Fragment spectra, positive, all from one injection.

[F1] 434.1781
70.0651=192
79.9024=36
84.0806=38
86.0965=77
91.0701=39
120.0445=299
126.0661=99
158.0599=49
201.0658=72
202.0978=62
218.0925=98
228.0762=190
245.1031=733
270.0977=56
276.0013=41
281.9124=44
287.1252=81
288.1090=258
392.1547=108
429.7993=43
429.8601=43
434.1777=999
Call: Best ion formula, uncertain: C20H29NNaO8+. This ion alone may not settle the call. Eluted at 184 s.

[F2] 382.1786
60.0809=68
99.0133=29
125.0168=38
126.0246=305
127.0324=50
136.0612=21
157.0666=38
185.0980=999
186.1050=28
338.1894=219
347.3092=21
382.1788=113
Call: Likely metal adduct ion. Eluted at 87 s.

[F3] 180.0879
60.9816=24
95.0602=36 "C5H7N2+ loss of C2H3N3O"
107.0239=40 "C5H3N2O+ loss of C2H7N3"
109.0394=33 "C5H5N2O+ loss of C2H5N3"
110.0714=39 "C5H8N3+ loss of C2H2N2O"
112.0867=37 "C5H10N3+ loss of C2N2O"
116.9720=41
117.9795=89
120.0800=30
121.0646=58
124.0509=31 "C5H6N3O+ loss of C2H4N2"
125.0344=92
134.0965=75
135.0666=161 "C6H7N4+ loss of CH3NO"
138.0663=37 "C6H8N3O+ loss of CH2N2"
139.0615=45 "C5H7N4O+ loss of C2H3N"
149.0458=114 "C6H5N4O+ loss of CH5N"
151.0616=107 "C6H7N4O+ loss of CH3N"
152.0571=39 "C5H6N5O+ loss of C2H4"
152.0928=63 "C6H10N5+ loss of CO"
160.0987=36
161.9695=42
163.0613=52 "C7H7N4O+ loss of NH3"
165.0643=73 "C6H7N5O+•"
169.8373=33
180.0878=999 "precursor"
Call: Likely formula C7H9N5O ([M+H]+, ion C7H10N5O+). Eluted at 166 s.

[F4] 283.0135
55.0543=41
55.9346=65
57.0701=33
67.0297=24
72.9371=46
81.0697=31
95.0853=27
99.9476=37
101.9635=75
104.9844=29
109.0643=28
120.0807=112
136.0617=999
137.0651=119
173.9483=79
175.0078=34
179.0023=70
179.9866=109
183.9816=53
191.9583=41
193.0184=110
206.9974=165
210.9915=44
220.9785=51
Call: Likely iron adduct ion: FeC10H13NO5+. Eluted at 101 s.

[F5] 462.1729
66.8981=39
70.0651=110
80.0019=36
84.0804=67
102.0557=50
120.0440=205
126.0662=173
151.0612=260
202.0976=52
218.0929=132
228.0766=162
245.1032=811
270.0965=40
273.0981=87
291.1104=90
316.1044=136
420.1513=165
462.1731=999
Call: Small ions: 151.0612 C6H7N4O+, 126.0662 C5H8N3O+, 84.0804 C5H10N+, 70.0651 C4H8N+. Eluted at 177 s.

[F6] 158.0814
55.0545=177 "C4H7+"
55.9346=85
56.0495=48 "C3H6N+"
72.9368=43
74.0236=75 "C2H4NO2+ loss of C5H8O"
83.0490=999 "C5H7O+ loss of C2H5NO2"
83.0992=31
84.0443=37
84.0807=37
95.0489=90 "C6H7O+ loss of CH5NO2"
98.0597=46 "C5H8NO+ loss of C2H4O2"
102.0905=30
111.9681=38
112.0756=148 "C6H10NO+ loss of CH2O2"
112.1118=85
113.0595=95 "C6H9O2+ loss of CH3NO"
118.0483=34
125.0022=35
129.9785=50
130.0652=38
130.0860=64 "C6H12NO2+ loss of CO"
146.9610=58
158.0809=99 "precursor"
Call: Likely formula C7H11NO3 ([M+H]+, ion C7H12NO3+). Eluted at 191 s.
Structure candidates for C7H11NO3 [M+H]+, most likely first: CC(C)=CC(=O)NCC(=O)O: 6%; Tiglylglycine, CC=C(C)C(=O)NCC(=O)O: 4%; not listed: 90%

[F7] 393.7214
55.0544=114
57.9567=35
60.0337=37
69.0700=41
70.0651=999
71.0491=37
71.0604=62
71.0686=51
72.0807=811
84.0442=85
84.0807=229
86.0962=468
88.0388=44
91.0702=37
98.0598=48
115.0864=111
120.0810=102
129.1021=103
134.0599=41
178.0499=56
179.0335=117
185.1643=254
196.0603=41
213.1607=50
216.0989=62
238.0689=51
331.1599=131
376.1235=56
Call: Small ions: 115.0864 C5H11N2O+, 86.0962 C5H12N+, 84.0807 C5H10N+, 84.0442 C4H6NO+, 72.0807 C4H10N+, 71.0604 C3H7N2+, 70.0651 C4H8N+, 55.0544 C4H7+. Eluted at 179 s.

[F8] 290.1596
51.0718=24
55.0545=48 "C4H7+"
57.0337=52 "C3H5O+"
59.0493=32
60.0809=134 "C3H10N+"
83.0490=73 "C5H7O+"
85.0283=999 "C4H5O2+"
93.1176=31
101.0597=302 "C5H9O2+"
103.0390=40
111.0442=66 "C6H7O2+"
129.0542=205 "C6H9O3+"
144.1017=40
172.8545=35
185.0824=35
213.0744=39
221.9171=35
231.0857=169 "C10H15O6+ loss of C3H9N"
255.0141=30
290.1592=888 "precursor"
Call: Tentatively the lipid CAR 6:1;O2 (C13H23NO6, [M+H]+). Eluted at 107 s.

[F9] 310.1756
68.0494=24
70.0651=999 "C4H8N+"
79.0228=20
84.0439=44 "C4H6NO+"
96.0440=23
98.0599=111 "C5H8NO+"
116.0706=154 "C5H10NO2+"
121.0284=99 "C7H5O2+"
126.0549=99 "C6H8NO2+"
130.0495=21
150.0552=22
167.0343=33
172.0599=24
179.0334=25
195.1129=70 "C10H15N2O2+"
197.0445=40
213.1231=430 "C10H17N2O3+ loss of C5H7NO"
232.0818=26
244.0784=22
256.0826=23
274.0918=107
292.1026=28
310.1751=318 "precursor"
Call: Likely Pro-Pro-Pro, O=C(O)C1CCCN1C(=O)C1CCCN1C(=O)C1CCCN1 or a close isomer (C15H23N3O4, [M+H]+). Class: Polypeptides. Eluted at 95 s.
Structure candidates for C15H23N3O4 [M+H]+, most likely first: Pro-Pro-Pro, O=C(O)C1CCCN1C(=O)C1CCCN1C(=O)C1CCCN1: 77%; not listed: 23%

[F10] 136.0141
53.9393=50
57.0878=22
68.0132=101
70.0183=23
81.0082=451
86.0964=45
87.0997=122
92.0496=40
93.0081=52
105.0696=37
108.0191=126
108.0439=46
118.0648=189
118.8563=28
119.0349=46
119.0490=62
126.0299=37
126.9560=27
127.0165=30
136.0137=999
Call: Neutral losses: CO to 108.0191, HNCO to 93.0081. Small ions: 108.0191 C4H2N3O+, 68.0132 C3H2NO+. Eluted at 65 s.

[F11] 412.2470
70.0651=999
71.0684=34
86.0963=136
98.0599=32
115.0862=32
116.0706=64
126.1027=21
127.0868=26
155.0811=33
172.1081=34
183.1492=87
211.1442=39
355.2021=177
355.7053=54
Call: Small ions: 116.0706 C5H10NO2+, 86.0963 C5H12N+, 70.0651 C4H8N+. Eluted at 199 s.

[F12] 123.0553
56.0707=13
61.0025=10
67.0542=40 "C5H7+ loss of CN2O"
79.0540=14
80.0494=140 "C5H6N+ loss of HNCO"
81.0698=42
95.0490=36
95.0601=22 "C5H7N2+ loss of CO"
95.0854=27
96.0443=157 "C5H6NO+ loss of HCN"
105.0691=17
106.0284=14 "C6H4NO+ loss of NH3"
106.0729=35
106.0797=13
111.0551=19
123.0552=999 "precursor"
Call: Likely Nicotinamide, NC(=O)c1cccnc1 (C6H6N2O, [M+H]+). Class: Pyridines and derivatives. Eluted at 90 s.
Structure candidates for C6H6N2O [M+H]+, most likely first: Nicotinamide, NC(=O)c1cccnc1: 86%; Isonicotinamide, NC(=O)c1ccncc1: 5%; not listed: 9%

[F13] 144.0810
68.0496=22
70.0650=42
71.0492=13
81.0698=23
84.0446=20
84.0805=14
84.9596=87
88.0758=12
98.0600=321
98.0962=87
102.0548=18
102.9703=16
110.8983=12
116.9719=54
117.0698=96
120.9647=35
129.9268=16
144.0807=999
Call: Ion formula C10H10N+; adduct and structure open. Eluted at 194 s.

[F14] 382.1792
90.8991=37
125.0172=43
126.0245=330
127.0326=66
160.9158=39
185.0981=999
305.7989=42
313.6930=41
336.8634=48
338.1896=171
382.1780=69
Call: Formula candidates: C18H28N3O4S+ (score 0.31, explains 71%). Neutral losses: CO2 to 338.1896. Eluted at 113 s.

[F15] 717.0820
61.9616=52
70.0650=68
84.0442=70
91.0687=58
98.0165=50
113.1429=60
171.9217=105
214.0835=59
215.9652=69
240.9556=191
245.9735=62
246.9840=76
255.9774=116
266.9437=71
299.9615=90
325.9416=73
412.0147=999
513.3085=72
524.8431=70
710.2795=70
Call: Small ions: 84.0442 C4H6NO+, 70.0650 C4H8N+. Eluted at 178 s.

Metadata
Organism or sample type: Mus musculus
Instrument: Q Exactive
Preparation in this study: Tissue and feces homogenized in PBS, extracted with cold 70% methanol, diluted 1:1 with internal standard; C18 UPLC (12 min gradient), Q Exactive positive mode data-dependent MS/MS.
Sample: material: liver; extract: 70% methanol
Data set: BAAT knockout mouse metabolome
